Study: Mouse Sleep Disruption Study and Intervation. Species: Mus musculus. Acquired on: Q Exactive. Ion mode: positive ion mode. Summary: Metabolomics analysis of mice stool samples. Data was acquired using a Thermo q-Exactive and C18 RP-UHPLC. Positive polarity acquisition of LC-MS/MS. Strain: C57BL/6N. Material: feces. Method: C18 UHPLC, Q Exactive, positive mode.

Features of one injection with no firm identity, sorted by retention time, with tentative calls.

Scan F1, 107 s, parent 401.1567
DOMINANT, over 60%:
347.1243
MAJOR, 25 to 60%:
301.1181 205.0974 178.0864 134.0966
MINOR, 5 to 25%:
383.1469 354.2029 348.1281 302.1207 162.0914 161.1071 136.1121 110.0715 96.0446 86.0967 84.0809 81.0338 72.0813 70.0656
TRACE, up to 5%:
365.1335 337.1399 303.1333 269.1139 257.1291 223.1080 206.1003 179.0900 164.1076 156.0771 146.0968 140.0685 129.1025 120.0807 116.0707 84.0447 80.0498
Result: Precursor loses 3 H2O to 347.1243. Candidate ion formulas, none certain: C17H25N2O9+ (score 0.50, explains 93%). Top candidate: [M+H]+ of C17H24N2O9. Under C17H25N2O9+: fragments: 383.1469 C17H23N2O8+, 365.1335 C17H21N2O7+, 347.1243 C17H19N2O6+, 337.1399 C16H21N2O6+, 301.1181 C16H17N2O4+, 223.1080 C11H15N2O3+, 205.0974 C11H13N2O2+, 178.0864 C10H12NO2+, 162.0914 C10H12NO+, 161.1071 C10H13N2+, 136.1121 C9H14N+, 134.0966 C9H12N+, 116.0707 C5H10NO2+, 96.0446 C5H6NO+, 86.0967 C5H12N+, 84.0809 C5H10N+, 81.0338 C5H5O+, 72.0813 C4H10N+, 70.0656 C4H8N+.

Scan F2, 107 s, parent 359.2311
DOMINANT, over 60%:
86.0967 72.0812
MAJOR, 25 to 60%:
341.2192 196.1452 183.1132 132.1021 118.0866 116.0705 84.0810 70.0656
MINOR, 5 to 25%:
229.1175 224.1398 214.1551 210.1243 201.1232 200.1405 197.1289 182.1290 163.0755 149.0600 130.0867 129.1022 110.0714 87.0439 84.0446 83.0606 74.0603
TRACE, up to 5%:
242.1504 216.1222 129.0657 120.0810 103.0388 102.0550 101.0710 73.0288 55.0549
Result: [M+H]+ of C16H30N4O5; a weak lead is Gln-Val-Leu, CC(C)CC(NC(=O)C(NC(=O)C(N)CCC(N)=O)C(C)C)C(=O)O or something close to it. Estimated probability 0.51.
Possible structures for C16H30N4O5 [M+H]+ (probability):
  Gln-Val-Leu, CC(C)CC(NC(=O)C(NC(=O)C(N)CCC(N)=O)C(C)C)C(=O)O: 17%
  Gln-Val-Ile, CCC(C)C(NC(=O)C(NC(=O)C(N)CCC(N)=O)C(C)C)C(=O)O: 10%
  Gln-Leu-Val, CC(C)CC(NC(=O)C(N)CCC(N)=O)C(=O)NC(C(=O)O)C(C)C: 5%
  something else: 68%
Peaks:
  m/z 55.0549 C4H7+
  m/z 70.0656 C4H8N+
  m/z 72.0812 C4H10N+
  m/z 73.0288 C3H5O2+
  m/z 74.0603 C3H8NO+
  m/z 83.0606 C4H7N2+
  m/z 84.0446 C4H6NO+
  m/z 84.0810 C5H10N+
  m/z 86.0967 C5H12N+
  m/z 87.0439 C4H7O2+
  m/z 102.0550 C4H8NO2+
  m/z 103.0388 C4H7O3+
  m/z 110.0714 C5H8N3+
  m/z 116.0705 C5H10NO2+
  m/z 118.0866 C5H12NO2+
  m/z 120.0810 C8H10N+
  m/z 129.0657 C5H9N2O2+
  m/z 129.1022 C6H13N2O+
  m/z 130.0867 C6H12NO2+
  m/z 132.1021 C6H14NO2+
  m/z 149.0600 C9H9O2+
  m/z 163.0755 C10H11O2+
  m/z 182.1290 C9H16N3O+
  m/z 183.1132 C9H15N2O2+
  m/z 196.1452 C10H18N3O+
  m/z 197.1289 C10H17N2O2+
  m/z 200.1405 C9H18N3O2+
  m/z 201.1232 C9H17N2O3+
  m/z 210.1243 C10H16N3O2+
  m/z 214.1551 C10H20N3O2+
  m/z 224.1398 C11H18N3O2+
  m/z 229.1175 C10H17N2O4+
  m/z 242.1504 C11H20N3O3+
  m/z 341.2192 C16H29N4O4+ (H2O lost)

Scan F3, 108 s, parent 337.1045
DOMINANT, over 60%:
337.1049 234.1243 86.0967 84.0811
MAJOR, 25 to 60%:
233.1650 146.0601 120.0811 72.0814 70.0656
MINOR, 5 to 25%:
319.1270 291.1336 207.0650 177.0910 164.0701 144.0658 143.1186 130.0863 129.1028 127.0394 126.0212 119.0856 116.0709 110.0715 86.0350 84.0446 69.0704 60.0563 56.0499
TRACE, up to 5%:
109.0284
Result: By mass alone: 144.0658 C6H10NO3+, 120.0811 C8H10N+, 119.0856 C9H11+, 116.0709 C5H10NO2+, 86.0967 C5H12N+, 84.0811 C5H10N+, 84.0446 C4H6NO+, 72.0814 C4H10N+, 70.0656 C4H8N+, 69.0704 C5H9+, 56.0499 C3H6N+. Commonly read as 120.0811 (phenylalanine immonium), 86.0967 (leucine or isoleucine immonium), 84.0811 (lysine or pipecolate immonium), though other structures fit.

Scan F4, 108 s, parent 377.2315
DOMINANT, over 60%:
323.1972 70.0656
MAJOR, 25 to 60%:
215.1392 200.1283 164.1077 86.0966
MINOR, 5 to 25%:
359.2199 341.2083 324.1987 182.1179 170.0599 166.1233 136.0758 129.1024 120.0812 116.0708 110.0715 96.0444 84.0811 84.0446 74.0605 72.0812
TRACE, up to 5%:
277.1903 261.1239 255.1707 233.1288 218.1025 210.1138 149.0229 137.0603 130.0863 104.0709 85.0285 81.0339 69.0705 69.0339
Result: Ion C17H33N2O7+, likely [M+H]+ of C17H32N2O7; structure open. Estimated probability 0.87.
Peaks:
  m/z 69.0705 C5H9+
  m/z 70.0656 C4H8N+
  m/z 72.0812 C4H10N+
  m/z 74.0605 C3H8NO+
  m/z 81.0339 C5H5O+
  m/z 84.0446 C4H6NO+
  m/z 84.0811 C5H10N+
  m/z 86.0966 C5H12N+
  m/z 96.0444 C5H6NO+
  m/z 116.0708 C5H10NO2+
  m/z 120.0812 C8H10N+
  m/z 129.1024 C6H13N2O+
  m/z 130.0863 C6H12NO2+
  m/z 136.0758 C8H10NO+
  m/z 164.1077 C10H14NO+
  m/z 166.1233 C10H16NO+
  m/z 170.0599 C11H8NO+
  m/z 182.1179 C10H16NO2+
  m/z 200.1283 C10H18NO3+
  m/z 215.1392 C10H19N2O3+
  m/z 218.1025 C9H16NO5+
  m/z 255.1707 C13H23N2O3+
  m/z 277.1903 C16H25N2O2+
  m/z 323.1972 C17H27N2O4+ (3 H2O lost)
  m/z 341.2083 C17H29N2O5+ (2 H2O lost)
  m/z 359.2199 C17H31N2O6+ (H2O lost)

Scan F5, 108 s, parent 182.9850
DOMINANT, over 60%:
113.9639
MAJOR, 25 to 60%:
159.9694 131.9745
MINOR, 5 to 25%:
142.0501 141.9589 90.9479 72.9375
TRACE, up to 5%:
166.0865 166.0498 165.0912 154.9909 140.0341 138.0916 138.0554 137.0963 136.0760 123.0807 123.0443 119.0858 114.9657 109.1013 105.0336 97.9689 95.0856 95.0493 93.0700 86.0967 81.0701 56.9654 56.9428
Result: Reads as inorganic or metal-containing ion. Estimated probability 0.80.

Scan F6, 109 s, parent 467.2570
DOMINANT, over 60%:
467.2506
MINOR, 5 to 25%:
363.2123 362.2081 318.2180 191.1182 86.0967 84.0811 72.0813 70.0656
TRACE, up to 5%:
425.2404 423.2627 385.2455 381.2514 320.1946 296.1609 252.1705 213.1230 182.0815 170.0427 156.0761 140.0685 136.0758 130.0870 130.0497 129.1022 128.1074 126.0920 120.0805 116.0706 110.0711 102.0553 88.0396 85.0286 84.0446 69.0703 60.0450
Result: By mass alone: 130.0497 C5H8NO3+, 120.0805 C8H10N+, 116.0706 C5H10NO2+, 102.0553 C4H8NO2+, 88.0396 C3H6NO2+, 86.0967 C5H12N+, 85.0286 C4H5O2+, 84.0811 C5H10N+, 84.0446 C4H6NO+, 72.0813 C4H10N+, 70.0656 C4H8N+, 69.0703 C5H9+, 60.0450 C2H6NO+. Commonly read as 86.0967 (leucine or isoleucine immonium), 84.0811 (lysine or pipecolate immonium), 84.0446 (glutamate or glutamine fragment), though other structures fit.

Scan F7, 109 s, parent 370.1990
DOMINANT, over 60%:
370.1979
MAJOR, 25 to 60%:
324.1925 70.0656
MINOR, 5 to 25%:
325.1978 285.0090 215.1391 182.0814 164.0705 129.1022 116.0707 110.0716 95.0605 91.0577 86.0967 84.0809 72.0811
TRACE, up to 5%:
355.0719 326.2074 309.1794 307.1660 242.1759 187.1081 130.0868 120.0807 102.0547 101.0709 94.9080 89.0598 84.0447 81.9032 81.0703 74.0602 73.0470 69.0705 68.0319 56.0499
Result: Best ion formula, uncertain: C17H28N3O6+. This ion alone may not settle the call. Estimated probability 0.55.
Peaks:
  m/z 69.0705 C5H9+
  m/z 70.0656 C4H8N+
  m/z 72.0811 C4H10N+
  m/z 74.0602 C3H8NO+
  m/z 81.0703 C6H9+
  m/z 84.0447 C4H6NO+
  m/z 84.0809 C5H10N+
  m/z 86.0967 C5H12N+
  m/z 89.0598 C4H9O2+
  m/z 95.0605 C5H7N2+
  m/z 102.0547 C4H8NO2+
  m/z 110.0716 C5H8N3+
  m/z 116.0707 C5H10NO2+
  m/z 120.0807 C8H10N+
  m/z 129.1022 C6H13N2O+
  m/z 130.0868 C6H12NO2+
  m/z 164.0705 C9H10NO2+
  m/z 182.0814 C9H12NO3+
  m/z 187.1081 C8H15N2O3+
  m/z 215.1391 C10H19N2O3+
  m/z 242.1759 C13H24NO3+
  m/z 307.1660 C16H23N2O4+ (CH5NO2 lost)
  m/z 309.1794 C16H25N2O4+ (CH3NO2 lost)
  m/z 324.1925 C16H26N3O4+ (CH2O2 lost)
  m/z 326.2074 C16H28N3O4+ (CO2 lost)
  m/z 370.1979 C17H28N3O6+ (precursor)

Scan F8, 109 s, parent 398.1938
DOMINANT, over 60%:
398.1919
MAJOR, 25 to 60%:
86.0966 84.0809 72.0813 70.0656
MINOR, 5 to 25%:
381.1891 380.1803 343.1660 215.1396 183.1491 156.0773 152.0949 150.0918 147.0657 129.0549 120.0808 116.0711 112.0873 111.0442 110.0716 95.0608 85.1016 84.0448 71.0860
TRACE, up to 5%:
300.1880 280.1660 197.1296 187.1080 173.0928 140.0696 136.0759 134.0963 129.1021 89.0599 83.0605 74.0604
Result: Best ion formula, uncertain: C18H28N3O7+. Estimated probability 0.74.
Peaks:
  m/z 70.0656 C4H8N+
  m/z 71.0860 C5H11+
  m/z 72.0813 C4H10N+
  m/z 74.0604 C3H8NO+
  m/z 83.0605 C4H7N2+
  m/z 84.0448 C4H6NO+
  m/z 84.0809 C5H10N+
  m/z 85.1016 C6H13+
  m/z 86.0966 C5H12N+
  m/z 89.0599 C4H9O2+
  m/z 95.0608 C5H7N2+
  m/z 110.0716 C5H8N3+
  m/z 111.0442 C6H7O2+
  m/z 112.0873 C5H10N3+
  m/z 116.0711 C5H10NO2+
  m/z 120.0808 C8H10N+
  m/z 129.0549 C6H9O3+
  m/z 129.1021 C6H13N2O+
  m/z 134.0963 C9H12N+
  m/z 136.0759 C8H10NO+
  m/z 140.0696 C7H10NO2+
  m/z 147.0657 C6H11O4+
  m/z 150.0918 C9H12NO+
  m/z 152.0949 C8H12N2O+•
  m/z 156.0773 C6H10N3O2+
  m/z 173.0928 C7H13N2O3+
  m/z 183.1491 C10H19N2O+
  m/z 187.1080 C8H15N2O3+
  m/z 197.1296 C10H17N2O2+
  m/z 215.1396 C10H19N2O3+
  m/z 280.1660 C14H22N3O3+
  m/z 380.1803 C18H26N3O6+ (H2O lost)
  m/z 398.1919 C18H28N3O7+ (precursor)

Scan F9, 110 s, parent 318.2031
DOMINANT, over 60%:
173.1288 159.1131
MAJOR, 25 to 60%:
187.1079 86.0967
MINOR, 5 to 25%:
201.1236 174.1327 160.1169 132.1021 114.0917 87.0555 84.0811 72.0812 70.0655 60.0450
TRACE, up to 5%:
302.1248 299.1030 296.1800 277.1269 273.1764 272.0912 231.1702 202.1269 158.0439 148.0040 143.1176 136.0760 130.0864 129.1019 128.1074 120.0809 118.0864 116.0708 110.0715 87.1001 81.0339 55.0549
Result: [M+H]+ of C14H27N3O5; a weak lead is Ser-Val-Leu, CC(C)CC(NC(=O)C(NC(=O)C(N)CO)C(C)C)C(=O)O or something close to it. Likely class: Carboxylic acids and derivatives. Estimated probability 0.52.
Possible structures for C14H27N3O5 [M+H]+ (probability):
  Ser-Val-Ile, CCC(C)C(NC(=O)C(NC(=O)C(N)CO)C(C)C)C(=O)O: 20%
  Ser-Val-Leu, CC(C)CC(NC(=O)C(NC(=O)C(N)CO)C(C)C)C(=O)O: 15%
  Ser-Leu-Val, CC(C)CC(NC(=O)C(N)CO)C(=O)NC(C(=O)O)C(C)C: 7%
  something else: 58%
Peaks:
  m/z 60.0450 C2H6NO+
  m/z 70.0655 C4H8N+
  m/z 72.0812 C4H10N+
  m/z 84.0811 C5H10N+
  m/z 86.0967 C5H12N+
  m/z 87.0555 C3H7N2O+
  m/z 114.0917 C6H12NO+
  m/z 132.1021 C6H14NO2+
  m/z 159.1131 C7H15N2O2+
  m/z 173.1288 C8H17N2O2+
  m/z 187.1079 C8H15N2O3+
  m/z 201.1236 C9H17N2O3+

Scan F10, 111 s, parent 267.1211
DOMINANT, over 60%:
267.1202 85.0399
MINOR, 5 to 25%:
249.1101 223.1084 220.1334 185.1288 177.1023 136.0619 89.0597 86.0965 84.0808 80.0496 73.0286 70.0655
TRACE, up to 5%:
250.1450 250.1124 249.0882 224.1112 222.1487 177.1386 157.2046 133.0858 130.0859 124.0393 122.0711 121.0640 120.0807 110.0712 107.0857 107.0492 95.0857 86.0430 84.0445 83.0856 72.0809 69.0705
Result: Best ion formula, uncertain: C12H20NaO5+. This ion alone may not settle the call.

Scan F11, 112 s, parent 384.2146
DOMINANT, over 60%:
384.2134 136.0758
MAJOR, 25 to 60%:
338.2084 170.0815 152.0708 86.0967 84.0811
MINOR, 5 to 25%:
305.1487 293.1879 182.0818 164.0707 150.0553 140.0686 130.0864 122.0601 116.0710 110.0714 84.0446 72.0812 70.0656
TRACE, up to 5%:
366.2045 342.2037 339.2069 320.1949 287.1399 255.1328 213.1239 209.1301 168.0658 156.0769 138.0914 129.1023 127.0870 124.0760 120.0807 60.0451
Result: Best ion formula, uncertain: C18H30N3O6+. This ion alone may not settle the call. Estimated probability 0.60.
Peaks:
  m/z 60.0451 C2H6NO+
  m/z 70.0656 C4H8N+
  m/z 72.0812 C4H10N+
  m/z 84.0446 C4H6NO+
  m/z 84.0811 C5H10N+
  m/z 86.0967 C5H12N+
  m/z 110.0714 C5H8N3+
  m/z 116.0710 C5H10NO2+
  m/z 120.0807 C8H10N+
  m/z 122.0601 C7H8NO+
  m/z 124.0760 C7H10NO+
  m/z 127.0870 C6H11N2O+
  m/z 129.1023 C6H13N2O+
  m/z 130.0864 C6H12NO2+
  m/z 136.0758 C8H10NO+
  m/z 138.0914 C8H12NO+
  m/z 150.0553 C8H8NO2+
  m/z 152.0708 C8H10NO2+
  m/z 156.0769 C6H10N3O2+
  m/z 164.0707 C9H10NO2+
  m/z 168.0658 C8H10NO3+
  m/z 170.0815 C8H12NO3+
  m/z 182.0818 C9H12NO3+
  m/z 209.1301 C11H17N2O2+
  m/z 213.1239 C10H17N2O3+
  m/z 255.1328 C12H19N2O4+
  m/z 287.1399 C16H19N2O3+ (C2H11NO3 lost)
  m/z 293.1879 C16H25N2O3+ (C2H5NO3 lost)
  m/z 305.1487 C16H21N2O4+ (C2H9NO2 lost)
  m/z 338.2084 C17H28N3O4+ (CH2O2 lost)
  m/z 342.2037 C16H28N3O5+ (C2H2O lost)
  m/z 366.2045 C18H28N3O5+ (H2O lost)
  m/z 384.2134 C18H30N3O6+ (precursor)

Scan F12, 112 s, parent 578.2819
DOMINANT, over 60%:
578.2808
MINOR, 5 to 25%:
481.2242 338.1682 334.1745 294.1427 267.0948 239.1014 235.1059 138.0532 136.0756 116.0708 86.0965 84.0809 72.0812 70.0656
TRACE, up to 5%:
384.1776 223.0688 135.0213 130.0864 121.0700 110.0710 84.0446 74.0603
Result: Best ion formula, uncertain: C25H41N5NaO9+. Estimated probability 0.76.
Peaks:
  m/z 70.0656 C4H8N+
  m/z 72.0812 C4H10N+
  m/z 74.0603 C3H8NO+
  m/z 84.0446 C4H6NO+
  m/z 84.0809 C5H10N+
  m/z 86.0965 C5H12N+
  m/z 110.0710 C5H8N3+
  m/z 116.0708 C5H10NO2+
  m/z 130.0864 C6H12NO2+
  m/z 136.0756 C8H10NO+
  m/z 138.0532 C5H9NNaO2+
  m/z 235.1059 C10H16N2NaO3+
  m/z 481.2242 C20H34N4NaO8+ (C5H7NO lost)
  m/z 578.2808 C25H41N5NaO9+ (precursor)

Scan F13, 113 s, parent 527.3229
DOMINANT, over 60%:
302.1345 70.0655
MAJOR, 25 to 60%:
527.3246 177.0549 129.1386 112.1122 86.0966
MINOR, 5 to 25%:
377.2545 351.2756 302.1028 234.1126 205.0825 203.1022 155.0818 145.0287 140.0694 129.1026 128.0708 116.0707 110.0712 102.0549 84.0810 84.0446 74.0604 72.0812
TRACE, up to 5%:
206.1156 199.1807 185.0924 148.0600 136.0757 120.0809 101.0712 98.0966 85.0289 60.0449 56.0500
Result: Ion C29H43N4O5+, likely [M+H]+ of C29H42N4O5; structure open. This scan alone may not settle the call. Estimated probability 0.85.
Peaks:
  m/z 56.0500 C3H6N+
  m/z 60.0449 C2H6NO+
  m/z 70.0655 C4H8N+
  m/z 72.0812 C4H10N+
  m/z 74.0604 C3H8NO+
  m/z 84.0446 C4H6NO+
  m/z 84.0810 C5H10N+
  m/z 85.0289 C4H5O2+
  m/z 86.0966 C5H12N+
  m/z 98.0966 C6H12N+
  m/z 101.0712 C4H9N2O+
  m/z 102.0549 C4H8NO2+
  m/z 110.0712 C5H8N3+
  m/z 112.1122 C7H14N+
  m/z 116.0707 C5H10NO2+
  m/z 128.0708 C6H10NO2+
  m/z 129.1026 C6H13N2O+
  m/z 129.1386 C7H17N2+
  m/z 136.0757 C8H10NO+
  m/z 140.0694 C5H8N4O+•
  m/z 145.0287 C9H5O2+
  m/z 148.0600 C5H10NO4+
  m/z 155.0818 C7H11N2O2+
  m/z 177.0549 C10H9O3+
  m/z 199.1807 C11H23N2O+
  m/z 203.1022 C8H15N2O4+
  m/z 205.0825 C7H13N2O5+
  m/z 234.1126 C13H16NO3+
  m/z 302.1028 C16H16NO5+
  m/z 351.2756 C19H35N4O2+
  m/z 377.2545 C20H33N4O3+
  m/z 527.3246 C29H43N4O5+ (precursor)

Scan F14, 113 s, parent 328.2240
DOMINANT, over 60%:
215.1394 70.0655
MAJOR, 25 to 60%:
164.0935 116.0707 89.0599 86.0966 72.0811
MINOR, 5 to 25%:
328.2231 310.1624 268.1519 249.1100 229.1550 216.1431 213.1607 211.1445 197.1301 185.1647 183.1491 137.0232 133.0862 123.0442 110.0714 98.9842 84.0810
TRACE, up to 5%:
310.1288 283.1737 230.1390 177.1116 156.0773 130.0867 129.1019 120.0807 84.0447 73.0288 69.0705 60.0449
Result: [M+H]+ of C16H29N3O4; a weak lead is Ile-Pro-Val, CCC(C)C(N)C(=O)N1CCCC1C(=O)NC(C(=O)O)C(C)C or something close to it. Estimated probability 0.52.
Possible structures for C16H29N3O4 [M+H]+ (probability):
  Diprotin B, CC(C)CC(NC(=O)C1CCCN1C(=O)C(N)C(C)C)C(=O)O: 18%
  CCC(C)C(NC(=O)C1CCCN1C(=O)C(N)C(C)C)C(=O)O: 12%
  Ile-Pro-Val, CCC(C)C(N)C(=O)N1CCCC1C(=O)NC(C(=O)O)C(C)C: 11%
  Leu-Pro-Val, CC(C)CC(N)C(=O)N1CCCC1C(=O)NC(C(=O)O)C(C)C: 4%
  something else: 55%
Peaks:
  m/z 70.0655 C4H8N+
  m/z 72.0811 C4H10N+
  m/z 84.0447 C4H6NO+
  m/z 84.0810 C5H10N+
  m/z 86.0966 C5H12N+
  m/z 110.0714 C5H8N3+
  m/z 116.0707 C5H10NO2+
  m/z 123.0442 C7H7O2+
  m/z 137.0232 C7H5O3+
  m/z 156.0773 C6H10N3O2+
  m/z 164.0935 C9H12N2O+•
  m/z 183.1491 C10H19N2O+
  m/z 185.1647 C10H21N2O+
  m/z 197.1301 C10H17N2O2+
  m/z 211.1445 C11H19N2O2+
  m/z 213.1607 C11H21N2O2+
  m/z 215.1394 C10H19N2O3+
  m/z 229.1550 C11H21N2O3+ (C5H9NO lost)
  m/z 328.2231 C16H30N3O4+ (precursor)

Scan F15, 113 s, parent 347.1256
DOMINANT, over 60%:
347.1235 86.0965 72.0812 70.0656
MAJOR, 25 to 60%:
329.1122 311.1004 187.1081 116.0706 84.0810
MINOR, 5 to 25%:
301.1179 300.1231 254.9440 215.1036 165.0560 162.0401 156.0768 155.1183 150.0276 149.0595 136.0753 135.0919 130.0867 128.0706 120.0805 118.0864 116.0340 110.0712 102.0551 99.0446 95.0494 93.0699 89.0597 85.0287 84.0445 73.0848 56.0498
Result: By mass alone: 120.0805 C8H10N+, 118.0864 C5H12NO2+, 116.0706 C5H10NO2+, 116.0340 C4H6NO3+, 102.0551 C4H8NO2+, 93.0699 C7H9+, 89.0597 C4H9O2+, 86.0965 C5H12N+, 85.0287 C4H5O2+, 84.0810 C5H10N+, 84.0445 C4H6NO+, 72.0812 C4H10N+, 70.0656 C4H8N+, 56.0498 C3H6N+. Commonly read as 86.0965 (leucine or isoleucine immonium), 84.0810 (lysine or pipecolate immonium), 84.0445 (glutamate or glutamine fragment), though other structures fit.

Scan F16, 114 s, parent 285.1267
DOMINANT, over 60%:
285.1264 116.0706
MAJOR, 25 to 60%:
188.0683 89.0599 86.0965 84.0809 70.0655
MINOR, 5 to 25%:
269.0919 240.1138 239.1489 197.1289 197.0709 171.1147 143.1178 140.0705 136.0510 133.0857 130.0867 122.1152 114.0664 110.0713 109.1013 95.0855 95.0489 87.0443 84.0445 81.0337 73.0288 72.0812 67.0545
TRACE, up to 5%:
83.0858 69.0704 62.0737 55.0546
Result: Best ion formula, uncertain: C13H21N2O3S+. Estimated probability 0.66.
Peaks:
  m/z 55.0546 C4H7+
  m/z 67.0545 C5H7+
  m/z 69.0704 C5H9+
  m/z 70.0655 C4H8N+
  m/z 72.0812 C4H10N+
  m/z 73.0288 C3H5O2+
  m/z 81.0337 C5H5O+
  m/z 83.0858 C6H11+
  m/z 84.0445 C4H6NO+
  m/z 84.0809 C5H10N+
  m/z 86.0965 C5H12N+
  m/z 87.0443 C4H7O2+
  m/z 95.0489 C6H7O+
  m/z 95.0855 C7H11+
  m/z 109.1013 C8H13+
  m/z 116.0706 C5H10NO2+
  m/z 130.0867 C6H12NO2+
  m/z 136.0510 C8H8O2+•
  m/z 140.0705 C7H10NO2+
  m/z 143.1178 C7H15N2O+
  m/z 197.1289 C10H17N2O2+ (C3H4OS lost)
  m/z 285.1264 C13H21N2O3S+ (precursor)
